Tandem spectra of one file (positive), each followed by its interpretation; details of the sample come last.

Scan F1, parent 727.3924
171.1002[92], 189.1128[173] = C9H17O4+, 227.1271[624] = C12H19O4+, 228.1326[61], 229.1437[81] = C12H21O4+, 239.2371[66] = C16H31O+, 245.1373[1000], 313.2730[995] = C19H37O3+, 314.2772[210], 453.1423[48] = C18H29O11S+, 471.1536[54] = C18H31O12S+, 483.3672[669], 484.3691[173], 539.2895[130] = C25H47O10S+, 553.4355[51]
Result: Tentative composition C34H63O14S+. Estimated probability 0.78. RT = 13.9 min

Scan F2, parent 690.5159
216.1950[69] = C12H26NO2+, 266.2832[45], 284.2943[93] = C18H38NO+, 464.4463[48] = C30H58NO2+, 465.4482[27], 482.4566[1000] = C30H60NO3+, 483.4598[250], 500.4669[279] = C30H62NO4+, 501.4711[86]
Result: A weak lead: HexCer 31:1;O4, C37H71NO10, [M+H]+. Estimated probability 0.55. RT = 11.8 min

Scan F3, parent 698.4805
522.4503[132] = C30H61NNaO4+, 523.4511[71], 698.4803[1000] = C36H69NNaO10+ precursor
Result: C36H69NNaO10+; most likely C36H69NO10 as [M+Na]+. No structure assigned. Another ion of the same compound would help confirm this. Estimated probability 0.90. RT = 11.7 min

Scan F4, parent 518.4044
171.1023[283] = C9H15O3+, 172.1061[25], 173.1609[24], 189.1116[314] = C9H17O4+, 190.1147[49], 195.1750[31], 203.1263[25], 227.1270[1000] = C12H19O4+, 228.1295[166], 239.2366[97] = C16H31O+, 245.1377[345] = C12H21O5+, 246.1417[60], 313.2733[476] = C19H37O3+, 314.2780[68], 483.3684[287] = C28H51O6+ loss of H2O + NH3, 484.3715[129]
Result: Tentative composition C28H56NO7+. RT = 11.1 min

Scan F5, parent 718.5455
244.2267[82] = C14H30NO2+, 266.2883[22], 284.2929[106], 285.2973[44], 302.3043[22], 492.4777[60] = C32H62NO2+, 493.4807[30], 510.4886[1000] = C32H64NO3+, 511.4916[258], 512.4929[40], 528.4982[449] = C32H66NO4+, 529.5001[139], 530.5098[25], 718.5494[20] = C39H76NO10+ precursor
Result: C39H76NO10+; most likely C39H75NO10 as [M+H]+. No structure assigned. Class: Sphingolipids. Estimated probability 0.88. RT = 12.6 min.
Candidates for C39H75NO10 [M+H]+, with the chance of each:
  CCCCCCCCCCCCCCCC(O)C(COC1OC(C(=O)OC)C(O)C(O)C1O)NC(=O)C(O)CCCCCCCCCCCC: 16%
  none of these: 84%

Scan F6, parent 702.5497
228.2307[65], 266.2829[34], 284.2942[160] = C18H38NO+, 302.3051[89] = C18H40NO2+, 476.4818[66] = C32H62NO+, 494.4931[1000] = C32H64NO2+, 495.4962[250], 496.5038[57], 510.4885[209] = C32H64NO3+, 511.4959[36], 512.5051[311] = C32H66NO3+, 513.5075[96], 528.4982[106] = C32H66NO4+
Result: Tentative composition C39H76NO9+. Estimated probability 0.51. RT = 12.9 min

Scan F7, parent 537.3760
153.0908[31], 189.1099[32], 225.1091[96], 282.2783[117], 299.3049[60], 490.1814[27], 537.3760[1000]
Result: Tentative composition C29H54NaO7+. RT = 11.6 min

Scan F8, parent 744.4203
171.1017[69] = C9H15O3+, 189.1115[83] = C9H17O4+, 227.1276[809] = C12H19O4+, 228.1301[76], 239.2365[45] = C16H31O+, 245.1379[1000] = C12H21O5+, 246.1416[110], 313.2734[997] = C19H37O3+, 314.2775[198], 453.1436[68], 471.1542[72] = C18H31O12S+, 481.3533[47] = C28H49O6+, 482.3554[39], 483.3687[891] = C28H51O6+, 484.3718[218], 519.3664[51] = C31H51O6+, 539.2875[105] = C25H47O10S+, 691.3765[57]
Result: A weak lead: SQDG 25:1;O2, C34H62O14S, [M+NH4]+. Estimated probability 0.84. RT = 13.9 min

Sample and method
Source given for the study: environmental samples
Study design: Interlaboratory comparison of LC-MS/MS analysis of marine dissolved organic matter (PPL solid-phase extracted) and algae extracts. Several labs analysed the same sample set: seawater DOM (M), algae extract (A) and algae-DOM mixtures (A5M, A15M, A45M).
Extract: PPL solid-phase extraction
Material: algae extract
Method: laboratory 10
Data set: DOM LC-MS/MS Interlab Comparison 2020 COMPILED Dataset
